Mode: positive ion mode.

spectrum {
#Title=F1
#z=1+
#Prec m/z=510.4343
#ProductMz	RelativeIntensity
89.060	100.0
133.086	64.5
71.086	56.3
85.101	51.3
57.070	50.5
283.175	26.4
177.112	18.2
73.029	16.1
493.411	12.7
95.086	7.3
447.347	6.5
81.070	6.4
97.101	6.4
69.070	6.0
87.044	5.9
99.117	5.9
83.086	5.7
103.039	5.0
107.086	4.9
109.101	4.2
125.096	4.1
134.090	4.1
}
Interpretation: Tentatively CCCCCCCCCCCCCCCOCCOCCOCCOCCOCCOCCO or a related isomer (C27H56O7, [M+NH4]+). A better scan would help confirm this. tR 294 s.
Assigned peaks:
  m/z 493.411 C27H57O7+
  m/z 283.175 C12H27O7+
  m/z 109.101 C8H13+
  m/z 107.086 C8H11+
  m/z 103.039 C4H7O3+
  m/z 99.117 C7H15+
  m/z 97.101 C7H13+
  m/z 95.086 C7H11+
  m/z 87.044 C4H7O2+
  m/z 85.101 C6H13+
  m/z 83.086 C6H11+
  m/z 81.070 C6H9+
  m/z 73.029 C3H5O2+
  m/z 71.086 C5H11+
  m/z 69.070 C5H9+
  m/z 57.070 C4H9+
Chance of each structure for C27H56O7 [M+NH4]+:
  CCCCCCCCCCCCCCCOCCOCCOCCOCCOCCOCCO (0.32)
  CCCCCCCCCCCCOCCOCCOCCOCCOCCOCCOC(C)C (0.05)
  something else (0.63)

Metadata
Source: Homo sapiens
MS platform: Q Exactive
Study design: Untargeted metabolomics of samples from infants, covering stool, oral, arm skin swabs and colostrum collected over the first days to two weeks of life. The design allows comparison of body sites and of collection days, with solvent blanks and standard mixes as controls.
Extract: ethanol-water (9:1)
Method: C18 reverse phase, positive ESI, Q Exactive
Material: arm skin swab
Tags: SEED, untargeted metabolomics, fecal
MassIVE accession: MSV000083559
